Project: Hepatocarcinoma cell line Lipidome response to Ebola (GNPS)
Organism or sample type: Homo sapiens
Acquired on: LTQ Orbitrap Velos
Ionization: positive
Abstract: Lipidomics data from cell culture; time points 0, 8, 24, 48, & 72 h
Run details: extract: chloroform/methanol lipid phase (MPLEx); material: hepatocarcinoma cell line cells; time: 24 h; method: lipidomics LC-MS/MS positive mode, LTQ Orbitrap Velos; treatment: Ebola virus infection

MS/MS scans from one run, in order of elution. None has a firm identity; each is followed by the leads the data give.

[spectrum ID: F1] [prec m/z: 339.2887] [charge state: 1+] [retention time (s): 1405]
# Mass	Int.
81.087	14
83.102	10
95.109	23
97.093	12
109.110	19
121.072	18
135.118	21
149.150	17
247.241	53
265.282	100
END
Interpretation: Composition C21H39O3+; not identified further. This scan alone may not settle the call. Much of the strong signal is not assigned to this ion.

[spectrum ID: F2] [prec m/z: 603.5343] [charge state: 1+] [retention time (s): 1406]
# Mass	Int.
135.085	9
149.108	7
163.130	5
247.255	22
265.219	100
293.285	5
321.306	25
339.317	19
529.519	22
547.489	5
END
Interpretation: Best ion formula, uncertain: C39H71O4+.

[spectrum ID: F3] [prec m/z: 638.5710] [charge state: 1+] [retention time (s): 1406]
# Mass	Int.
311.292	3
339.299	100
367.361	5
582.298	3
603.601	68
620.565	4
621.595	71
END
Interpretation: Composition C39H76NO5+; not identified further. This scan alone may not settle the call. Much of the strong signal is not assigned to this ion.

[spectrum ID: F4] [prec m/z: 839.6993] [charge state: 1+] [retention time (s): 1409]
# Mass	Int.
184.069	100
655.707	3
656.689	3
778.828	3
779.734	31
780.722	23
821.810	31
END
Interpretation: Composition C49H96N2O6P+; not identified further. This scan alone may not settle the call.

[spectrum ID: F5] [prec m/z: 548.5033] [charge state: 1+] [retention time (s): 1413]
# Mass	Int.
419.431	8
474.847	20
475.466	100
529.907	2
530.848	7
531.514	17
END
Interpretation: Composition C35H66NO3+; not identified further. This scan alone may not settle the call. Much of the strong signal is not assigned to this ion.

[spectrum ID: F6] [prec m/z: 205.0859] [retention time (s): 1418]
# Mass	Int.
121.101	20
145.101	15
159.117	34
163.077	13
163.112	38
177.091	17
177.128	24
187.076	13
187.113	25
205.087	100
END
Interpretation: Best ion formula, uncertain: C12H13O3+. This spectrum alone may not be enough to confirm it.

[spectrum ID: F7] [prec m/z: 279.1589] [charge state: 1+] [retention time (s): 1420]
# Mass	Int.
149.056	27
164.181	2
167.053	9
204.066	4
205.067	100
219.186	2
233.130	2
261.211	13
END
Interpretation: Best ion formula, uncertain: C16H23O4+. Much of the strong signal is not assigned to this ion.

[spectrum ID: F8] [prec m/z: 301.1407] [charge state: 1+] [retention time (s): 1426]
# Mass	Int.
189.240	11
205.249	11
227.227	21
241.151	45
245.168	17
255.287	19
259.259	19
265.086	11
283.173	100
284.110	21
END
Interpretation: Best ion formula, uncertain: C16H22NaO4+. This scan alone may not settle the call. Much of the strong signal is not assigned to this ion.

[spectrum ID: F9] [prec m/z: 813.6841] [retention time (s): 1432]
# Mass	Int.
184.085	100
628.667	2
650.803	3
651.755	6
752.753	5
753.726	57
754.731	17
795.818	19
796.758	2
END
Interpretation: Likely the lipid SM 42:2;O2 (C47H93N2O6P, [M+H]+). This scan alone may not settle the call.

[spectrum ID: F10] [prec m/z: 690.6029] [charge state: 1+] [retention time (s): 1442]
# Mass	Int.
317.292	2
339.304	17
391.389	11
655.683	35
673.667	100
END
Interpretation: Composition C41H81NNaO5+; not identified further. This ion alone may not settle the call. Much of the strong signal is not assigned to this ion.

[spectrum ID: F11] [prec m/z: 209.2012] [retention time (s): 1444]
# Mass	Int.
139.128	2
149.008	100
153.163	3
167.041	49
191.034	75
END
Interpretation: Composition C13H25N2+; not identified further. This scan alone may not settle the call. Much of the strong signal is not assigned to this ion.

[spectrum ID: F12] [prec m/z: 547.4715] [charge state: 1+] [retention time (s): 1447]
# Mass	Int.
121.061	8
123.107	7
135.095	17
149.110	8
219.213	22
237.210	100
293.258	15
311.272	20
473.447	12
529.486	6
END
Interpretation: Best ion formula, uncertain: C35H63O4+. This scan alone may not settle the call. Much of the strong signal is not assigned to this ion.

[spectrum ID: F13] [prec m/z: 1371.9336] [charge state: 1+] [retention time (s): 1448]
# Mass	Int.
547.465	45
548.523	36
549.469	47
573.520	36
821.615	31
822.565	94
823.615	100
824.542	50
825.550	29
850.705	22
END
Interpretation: Best ion formula, uncertain: C75H137O17P2+. This ion alone may not settle the call. Much of the strong signal is not assigned to this ion.

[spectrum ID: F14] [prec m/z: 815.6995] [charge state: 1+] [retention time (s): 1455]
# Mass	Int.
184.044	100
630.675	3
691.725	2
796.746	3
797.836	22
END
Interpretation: Likely formula C47H95N2O6P ([M+H]+, ion C47H96N2O6P+). Class: Sphingolipids. This scan alone may not settle the call.

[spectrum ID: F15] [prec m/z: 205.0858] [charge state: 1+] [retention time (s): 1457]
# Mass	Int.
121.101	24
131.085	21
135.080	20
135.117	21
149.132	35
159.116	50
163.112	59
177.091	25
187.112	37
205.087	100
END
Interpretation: Composition C12H13O3+; not identified further. This scan alone may not settle the call.

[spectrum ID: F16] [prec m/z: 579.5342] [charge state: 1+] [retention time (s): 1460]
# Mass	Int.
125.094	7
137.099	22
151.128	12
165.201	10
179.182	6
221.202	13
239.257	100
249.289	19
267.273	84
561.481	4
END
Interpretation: Composition C37H71O4+; not identified further. This scan alone may not settle the call.

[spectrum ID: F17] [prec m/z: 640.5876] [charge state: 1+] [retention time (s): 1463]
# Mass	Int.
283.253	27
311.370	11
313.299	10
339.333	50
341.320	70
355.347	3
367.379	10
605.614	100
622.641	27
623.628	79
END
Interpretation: Best ion formula, uncertain: C39H78NO5+. Much of the strong signal is not assigned to this ion.

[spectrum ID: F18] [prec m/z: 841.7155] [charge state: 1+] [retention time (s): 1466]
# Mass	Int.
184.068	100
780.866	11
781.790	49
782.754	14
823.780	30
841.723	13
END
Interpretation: Best ion formula, uncertain: C49H98N2O6P+. This scan alone may not settle the call.

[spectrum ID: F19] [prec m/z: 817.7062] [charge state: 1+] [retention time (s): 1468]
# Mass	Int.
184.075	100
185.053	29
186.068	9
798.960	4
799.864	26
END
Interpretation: A weak lead: SM 42:1;O2, C47H95N2O6P, [M+H]+. What was isolated is the M+2 isotope of that ion.

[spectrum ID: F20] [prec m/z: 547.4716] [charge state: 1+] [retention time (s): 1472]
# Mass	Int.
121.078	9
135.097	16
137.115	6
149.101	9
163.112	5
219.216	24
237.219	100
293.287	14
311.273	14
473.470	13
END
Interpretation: Best ion formula, uncertain: C35H63O4+. Much of the strong signal is not assigned to this ion.

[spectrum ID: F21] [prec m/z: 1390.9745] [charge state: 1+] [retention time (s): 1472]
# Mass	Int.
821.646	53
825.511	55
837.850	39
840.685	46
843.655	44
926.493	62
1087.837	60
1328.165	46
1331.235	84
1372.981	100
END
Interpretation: Best ion formula, uncertain: C75H142NO17P2+. This ion alone may not settle the call.

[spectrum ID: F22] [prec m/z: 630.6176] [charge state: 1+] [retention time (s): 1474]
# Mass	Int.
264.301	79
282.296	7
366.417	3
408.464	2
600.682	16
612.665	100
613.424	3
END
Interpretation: Composition C42H80NO2+; not identified further. This scan alone may not settle the call. Much of the strong signal is not assigned to this ion.

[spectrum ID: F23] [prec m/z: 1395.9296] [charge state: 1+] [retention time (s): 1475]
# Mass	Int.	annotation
95.085	4	C7H11+
121.101	5	C9H13+
135.117	4	C10H15+
176.993	4	C3H7NaO5P+
195.003	4	C3H9NaO6P+
237.222	8	C16H29O+
256.959	12	C3H8NaO8P2+
274.970	100	C3H10NaO9P2+
547.473	50
575.504	48
END
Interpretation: Likely formula C75H138O17P2 ([M+Na]+, ion C75H138NaO17P2+). Class: Glycerophospholipids.

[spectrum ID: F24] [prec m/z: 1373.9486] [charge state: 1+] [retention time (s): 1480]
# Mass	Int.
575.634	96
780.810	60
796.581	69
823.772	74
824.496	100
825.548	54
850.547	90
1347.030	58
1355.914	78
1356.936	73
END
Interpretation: Best ion formula, uncertain: C75H139O17P2+. This ion alone may not settle the call.

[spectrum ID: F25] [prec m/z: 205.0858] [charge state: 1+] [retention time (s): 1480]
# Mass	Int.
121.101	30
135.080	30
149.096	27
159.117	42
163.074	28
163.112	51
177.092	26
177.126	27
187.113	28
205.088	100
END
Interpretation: Best ion formula, uncertain: C12H13O3+.

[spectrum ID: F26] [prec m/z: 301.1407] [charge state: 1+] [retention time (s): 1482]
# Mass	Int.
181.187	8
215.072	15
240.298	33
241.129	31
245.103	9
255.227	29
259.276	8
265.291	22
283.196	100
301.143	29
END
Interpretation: Composition C16H22NaO4+; not identified further. This ion alone may not settle the call. Much of the strong signal is not assigned to this ion.

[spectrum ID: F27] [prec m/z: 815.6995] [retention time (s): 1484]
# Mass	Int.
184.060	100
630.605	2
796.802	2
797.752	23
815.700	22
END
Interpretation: Best ion formula, uncertain: C47H96N2O6P+. This scan alone may not settle the call.

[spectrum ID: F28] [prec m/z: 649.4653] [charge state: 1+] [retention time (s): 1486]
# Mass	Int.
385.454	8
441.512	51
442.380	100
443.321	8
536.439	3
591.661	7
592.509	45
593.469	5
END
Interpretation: Best ion formula, uncertain: C42H64O3P+. What was isolated is the M+2 isotope of that ion.

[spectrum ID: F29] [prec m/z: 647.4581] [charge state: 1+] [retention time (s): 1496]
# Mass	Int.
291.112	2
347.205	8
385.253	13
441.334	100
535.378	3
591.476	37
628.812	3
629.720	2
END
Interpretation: Best ion formula, uncertain: C42H64O3P+. This scan alone may not settle the call.

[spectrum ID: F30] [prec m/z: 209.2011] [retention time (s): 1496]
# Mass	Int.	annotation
100.112	11	C6H14N+
139.123	4	C8H15N2+
149.024	6
153.139	2	C9H17N2+
166.159	1	C11H20N+
182.191	7	C12H24N+
209.202	100	precursor
END
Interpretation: Likely formula C13H24N2 ([M+H]+, ion C13H25N2+).

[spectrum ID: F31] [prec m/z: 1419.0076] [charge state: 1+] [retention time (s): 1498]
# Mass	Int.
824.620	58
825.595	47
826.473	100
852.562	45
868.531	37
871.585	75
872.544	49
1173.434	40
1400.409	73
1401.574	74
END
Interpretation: Best ion formula, uncertain: C77H146NO17P2+. This ion alone may not settle the call. Much of the strong signal is not assigned to this ion.

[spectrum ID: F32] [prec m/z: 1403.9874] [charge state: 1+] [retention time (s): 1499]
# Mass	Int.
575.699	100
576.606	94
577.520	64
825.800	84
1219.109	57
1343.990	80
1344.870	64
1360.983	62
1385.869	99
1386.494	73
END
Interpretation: Best ion formula, uncertain: C77H145O17P2+. This ion alone may not settle the call. Much of the strong signal is not assigned to this ion.

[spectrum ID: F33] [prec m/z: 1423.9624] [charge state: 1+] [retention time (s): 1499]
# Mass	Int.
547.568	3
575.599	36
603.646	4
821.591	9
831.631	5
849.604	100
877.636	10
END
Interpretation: Best ion formula, uncertain: C77H142NaO17P2+. This scan alone may not settle the call. Much of the strong signal is not assigned to this ion.

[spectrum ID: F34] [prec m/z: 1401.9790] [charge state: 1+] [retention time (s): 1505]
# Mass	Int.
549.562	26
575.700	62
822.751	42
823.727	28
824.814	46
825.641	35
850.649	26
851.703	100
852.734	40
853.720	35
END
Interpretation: Best ion formula, uncertain: C77H143O17P2+. This ion alone may not settle the call. Much of the strong signal is not assigned to this ion.
